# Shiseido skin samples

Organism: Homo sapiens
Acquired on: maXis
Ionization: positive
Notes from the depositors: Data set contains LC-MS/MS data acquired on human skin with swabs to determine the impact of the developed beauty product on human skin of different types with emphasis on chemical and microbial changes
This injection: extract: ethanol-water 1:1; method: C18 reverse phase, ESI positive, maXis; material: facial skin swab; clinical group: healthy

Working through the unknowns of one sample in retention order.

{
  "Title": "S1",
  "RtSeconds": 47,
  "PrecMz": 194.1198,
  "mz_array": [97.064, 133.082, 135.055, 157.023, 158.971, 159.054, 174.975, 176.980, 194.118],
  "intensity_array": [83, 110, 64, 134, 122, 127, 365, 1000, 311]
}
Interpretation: Reads as inorganic or metal-containing ion.

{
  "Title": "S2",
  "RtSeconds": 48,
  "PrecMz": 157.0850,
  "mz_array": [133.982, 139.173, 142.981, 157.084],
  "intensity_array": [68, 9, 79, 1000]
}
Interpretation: Reads as inorganic or metal-containing ion. A better scan would help confirm this.

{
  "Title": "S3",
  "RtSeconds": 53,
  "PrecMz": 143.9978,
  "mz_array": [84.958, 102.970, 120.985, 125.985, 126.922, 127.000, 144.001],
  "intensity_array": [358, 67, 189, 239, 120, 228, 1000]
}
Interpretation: Reads as inorganic or metal-containing ion.

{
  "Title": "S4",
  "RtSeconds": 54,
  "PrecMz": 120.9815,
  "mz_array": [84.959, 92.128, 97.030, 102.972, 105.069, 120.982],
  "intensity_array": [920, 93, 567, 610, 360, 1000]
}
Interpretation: Reads as inorganic or metal-containing ion. A better scan would help confirm this.

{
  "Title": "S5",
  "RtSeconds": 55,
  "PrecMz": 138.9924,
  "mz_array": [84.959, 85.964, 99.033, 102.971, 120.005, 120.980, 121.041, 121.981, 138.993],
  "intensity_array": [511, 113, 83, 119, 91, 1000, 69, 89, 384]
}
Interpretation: Likely calcium adduct ion: CaCH7O5+.

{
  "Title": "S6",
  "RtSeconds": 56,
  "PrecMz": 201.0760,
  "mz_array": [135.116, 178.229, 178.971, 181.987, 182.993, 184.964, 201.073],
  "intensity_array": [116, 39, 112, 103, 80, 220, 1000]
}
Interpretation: Reads as inorganic or metal-containing ion. A better scan would help confirm this.

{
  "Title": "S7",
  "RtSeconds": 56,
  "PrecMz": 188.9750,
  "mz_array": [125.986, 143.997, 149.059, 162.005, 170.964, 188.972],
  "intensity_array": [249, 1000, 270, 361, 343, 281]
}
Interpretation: Likely calcium adduct ion: CaC4H6N2O2Cl+.

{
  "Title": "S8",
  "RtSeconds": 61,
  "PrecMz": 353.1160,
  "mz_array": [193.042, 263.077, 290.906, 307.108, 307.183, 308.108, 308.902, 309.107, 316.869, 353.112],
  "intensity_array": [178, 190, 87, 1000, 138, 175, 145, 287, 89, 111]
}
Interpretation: Losses from the precursor: CH2O2 to 307.108. Tentative formulas, best first: C16H21N2O5S+ 0.37; C19H17N2O5+ 0.23. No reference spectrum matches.

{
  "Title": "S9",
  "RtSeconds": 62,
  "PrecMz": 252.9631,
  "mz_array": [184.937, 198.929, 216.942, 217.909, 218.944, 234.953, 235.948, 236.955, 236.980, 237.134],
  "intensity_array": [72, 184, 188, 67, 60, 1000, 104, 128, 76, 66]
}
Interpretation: Reads as inorganic or metal-containing ion.

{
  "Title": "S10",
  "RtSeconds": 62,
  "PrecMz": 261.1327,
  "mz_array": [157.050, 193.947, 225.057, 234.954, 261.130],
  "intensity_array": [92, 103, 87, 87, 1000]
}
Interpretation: Tentative composition C10H22NaO6+. Another ion of the same compound would help confirm this.

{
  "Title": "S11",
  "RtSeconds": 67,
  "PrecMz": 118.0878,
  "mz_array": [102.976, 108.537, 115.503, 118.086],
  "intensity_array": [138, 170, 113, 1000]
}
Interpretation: Tentative composition C5H12NO2+. A better scan would help confirm this.

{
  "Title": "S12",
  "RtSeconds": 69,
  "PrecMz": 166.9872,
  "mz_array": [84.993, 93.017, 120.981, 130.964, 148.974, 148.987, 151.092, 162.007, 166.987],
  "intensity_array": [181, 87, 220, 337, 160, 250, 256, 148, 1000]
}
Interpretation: Reads as inorganic or metal-containing ion. A better scan would help confirm this.

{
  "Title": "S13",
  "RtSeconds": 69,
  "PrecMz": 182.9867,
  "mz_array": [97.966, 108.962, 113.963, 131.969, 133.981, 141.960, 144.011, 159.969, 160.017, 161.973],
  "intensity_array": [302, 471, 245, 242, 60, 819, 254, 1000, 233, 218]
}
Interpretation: Reads as inorganic or metal-containing ion.

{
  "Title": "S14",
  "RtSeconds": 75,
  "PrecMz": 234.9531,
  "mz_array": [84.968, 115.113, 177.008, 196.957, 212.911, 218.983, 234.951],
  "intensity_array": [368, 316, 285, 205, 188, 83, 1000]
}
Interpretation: Reads as inorganic or metal-containing ion. A better scan would help confirm this.

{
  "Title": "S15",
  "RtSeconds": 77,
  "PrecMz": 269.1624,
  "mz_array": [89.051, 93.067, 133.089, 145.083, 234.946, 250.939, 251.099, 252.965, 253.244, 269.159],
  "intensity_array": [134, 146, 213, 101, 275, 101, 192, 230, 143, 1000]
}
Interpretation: Tentative composition C11H25O7+. A better scan would help confirm this. Some main peaks are unassigned, so the spectrum may be mixed.

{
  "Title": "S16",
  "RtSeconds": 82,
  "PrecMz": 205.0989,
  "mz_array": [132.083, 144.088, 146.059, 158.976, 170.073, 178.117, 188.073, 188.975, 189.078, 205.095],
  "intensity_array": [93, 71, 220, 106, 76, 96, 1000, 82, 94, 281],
  "assignment": ["C9H10N+ (*Cc1c[nH]c2ccccc12)", "", "C9H8NO+ (loss of C2H5NO)", "", "", "", "C11H10NO2+ (loss of NH3)", "", "", "C11H13N2O2+ (precursor)"]
}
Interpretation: Likely Tryptophan, NC(Cc1c[nH]c2ccccc12)C(=O)O (C11H12N2O2, [M+H]+).
Chance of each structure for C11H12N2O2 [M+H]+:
  0.72 Tryptophan, NC(Cc1c[nH]c2ccccc12)C(=O)O
  0.05 2-(1H-indol-3-ylmethylamino)acetic acid, O=C(O)CNCc1c[nH]c2ccccc12
  0.23 something else

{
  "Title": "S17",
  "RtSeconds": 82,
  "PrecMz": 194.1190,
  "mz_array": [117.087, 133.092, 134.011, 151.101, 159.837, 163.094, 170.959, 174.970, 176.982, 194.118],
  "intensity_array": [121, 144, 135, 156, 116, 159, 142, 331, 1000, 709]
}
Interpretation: Reads as inorganic or metal-containing ion. A better scan would help confirm this.

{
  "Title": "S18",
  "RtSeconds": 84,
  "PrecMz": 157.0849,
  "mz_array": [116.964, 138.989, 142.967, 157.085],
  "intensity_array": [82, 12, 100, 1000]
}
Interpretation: Tentative composition C6H14NaO3+. A better scan would help confirm this.

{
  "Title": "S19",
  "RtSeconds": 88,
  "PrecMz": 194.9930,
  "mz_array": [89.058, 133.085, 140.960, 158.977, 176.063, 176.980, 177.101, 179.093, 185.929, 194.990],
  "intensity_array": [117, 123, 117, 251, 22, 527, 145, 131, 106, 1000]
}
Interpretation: Reads as inorganic or metal-containing ion. A better scan would help confirm this.

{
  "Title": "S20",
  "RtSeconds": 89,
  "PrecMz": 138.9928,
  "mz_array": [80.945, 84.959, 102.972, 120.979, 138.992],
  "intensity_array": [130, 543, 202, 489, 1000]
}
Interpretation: Likely calcium adduct ion: CaCH7O5+.

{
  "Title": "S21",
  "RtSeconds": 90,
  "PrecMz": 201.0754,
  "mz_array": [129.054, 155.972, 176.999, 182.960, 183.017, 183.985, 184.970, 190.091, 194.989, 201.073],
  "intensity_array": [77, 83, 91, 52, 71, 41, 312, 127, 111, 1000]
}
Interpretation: Reads as inorganic or metal-containing ion. A better scan would help confirm this.

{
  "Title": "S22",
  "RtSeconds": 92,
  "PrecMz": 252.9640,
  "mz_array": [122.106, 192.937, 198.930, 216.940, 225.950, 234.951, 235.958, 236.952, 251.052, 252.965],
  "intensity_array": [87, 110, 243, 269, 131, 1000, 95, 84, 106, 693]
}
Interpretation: Reads as inorganic or metal-containing ion.

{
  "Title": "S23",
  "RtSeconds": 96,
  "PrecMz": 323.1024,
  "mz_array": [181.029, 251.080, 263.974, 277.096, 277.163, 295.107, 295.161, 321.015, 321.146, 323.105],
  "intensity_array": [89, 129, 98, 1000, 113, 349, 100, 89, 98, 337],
  "assignment": ["", "C15H11N2O2+ (loss of C3H4O2)", "", "C17H13N2O2+ (loss of CH2O2)", "", "C17H15N2O3+ (loss of CO)", "", "", "", "C18H15N2O4+ (precursor)"]
}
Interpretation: Tentative composition C18H15N2O4+. A better scan would help confirm this.
Chance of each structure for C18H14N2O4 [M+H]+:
  0.12 CC(C(=O)O)N1C(=O)c2ccccc2N2C(=O)c3ccccc3C21 (in silico)
  0.88 something else

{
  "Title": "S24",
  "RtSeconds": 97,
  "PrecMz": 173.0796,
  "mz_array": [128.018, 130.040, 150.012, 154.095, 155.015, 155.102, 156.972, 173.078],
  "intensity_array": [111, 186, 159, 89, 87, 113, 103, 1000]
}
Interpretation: Tentative composition C6H14NaO4+. Another ion of the same compound would help confirm this.

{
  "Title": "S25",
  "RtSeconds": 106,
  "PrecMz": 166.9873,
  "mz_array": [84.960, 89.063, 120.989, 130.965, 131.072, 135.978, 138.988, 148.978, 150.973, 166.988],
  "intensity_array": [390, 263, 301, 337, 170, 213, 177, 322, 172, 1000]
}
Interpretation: Reads as inorganic or metal-containing ion. A better scan would help confirm this.

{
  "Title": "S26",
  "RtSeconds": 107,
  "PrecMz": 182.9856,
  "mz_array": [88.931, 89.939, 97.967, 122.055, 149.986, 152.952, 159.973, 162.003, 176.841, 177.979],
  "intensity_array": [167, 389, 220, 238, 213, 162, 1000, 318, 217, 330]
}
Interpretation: Reads as inorganic or metal-containing ion. A better scan would help confirm this.

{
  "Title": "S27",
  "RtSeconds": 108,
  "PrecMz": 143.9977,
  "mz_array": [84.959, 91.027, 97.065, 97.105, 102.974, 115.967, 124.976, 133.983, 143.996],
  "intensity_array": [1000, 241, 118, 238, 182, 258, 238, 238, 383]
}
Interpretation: Reads as inorganic or metal-containing ion. A better scan would help confirm this.

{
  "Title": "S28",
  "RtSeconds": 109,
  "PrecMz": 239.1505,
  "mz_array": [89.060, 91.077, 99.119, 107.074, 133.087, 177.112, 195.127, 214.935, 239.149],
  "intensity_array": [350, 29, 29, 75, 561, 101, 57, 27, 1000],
  "assignment": ["C4H9O2+ (*CCOCCO)", "C4H11O2+ (*CCOCCO)", "", "", "C6H13O3+ (*CCOCCOCCO)", "C8H17O4+ (*CCOCCOCCOCCO)", "", "", "C10H23O6+ (precursor)"]
}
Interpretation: Likely pentaethylene glycol, OCCOCCOCCOCCOCCO (C10H22O6, [M+H]+). A better scan would help confirm this.
Chance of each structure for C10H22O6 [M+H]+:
  0.86 pentaethylene glycol, OCCOCCOCCOCCOCCO
  0.14 something else

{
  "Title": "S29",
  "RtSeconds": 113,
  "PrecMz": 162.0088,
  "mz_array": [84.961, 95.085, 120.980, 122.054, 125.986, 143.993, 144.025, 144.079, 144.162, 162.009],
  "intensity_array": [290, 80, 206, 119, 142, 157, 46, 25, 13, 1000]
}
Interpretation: Reads as inorganic or metal-containing ion.

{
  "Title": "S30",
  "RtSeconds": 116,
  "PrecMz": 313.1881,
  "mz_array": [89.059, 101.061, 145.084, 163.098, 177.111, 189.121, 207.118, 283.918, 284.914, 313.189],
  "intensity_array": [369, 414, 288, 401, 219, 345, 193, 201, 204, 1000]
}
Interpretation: The ion is C13H29O8+. A better scan would help confirm this.

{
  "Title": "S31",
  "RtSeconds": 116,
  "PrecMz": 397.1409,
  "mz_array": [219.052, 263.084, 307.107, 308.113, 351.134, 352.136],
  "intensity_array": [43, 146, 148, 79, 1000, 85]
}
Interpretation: Losses from the precursor: CH2O2 to 351.134. Tentative formulas, best first: C18H25N2O6S+ 0.12. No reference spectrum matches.

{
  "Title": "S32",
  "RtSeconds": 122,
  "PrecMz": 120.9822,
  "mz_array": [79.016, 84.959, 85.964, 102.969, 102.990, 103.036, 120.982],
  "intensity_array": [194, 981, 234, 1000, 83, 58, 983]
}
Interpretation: Reads as inorganic or metal-containing ion. A better scan would help confirm this.

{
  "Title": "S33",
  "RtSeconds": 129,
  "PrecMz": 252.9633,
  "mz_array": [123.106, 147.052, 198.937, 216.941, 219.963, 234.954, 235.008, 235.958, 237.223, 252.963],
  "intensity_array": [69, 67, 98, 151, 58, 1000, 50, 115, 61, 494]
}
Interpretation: Reads as inorganic or metal-containing ion.

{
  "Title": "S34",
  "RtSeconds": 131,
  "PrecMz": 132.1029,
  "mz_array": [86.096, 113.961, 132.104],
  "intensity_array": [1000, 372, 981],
  "assignment": ["C5H12N+ (loss of CH2O2)", "", "C6H14NO2+ (precursor)"]
}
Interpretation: Ion C6H14NO2+, likely [M+H]+ of C6H13NO2; structure open. A better scan would help confirm this.
Chance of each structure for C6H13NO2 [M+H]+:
  0.10 Isoleucine, CCC(C)C(N)C(=O)O
  0.04 Leucine, CC(C)CC(N)C(=O)O
  0.86 something else
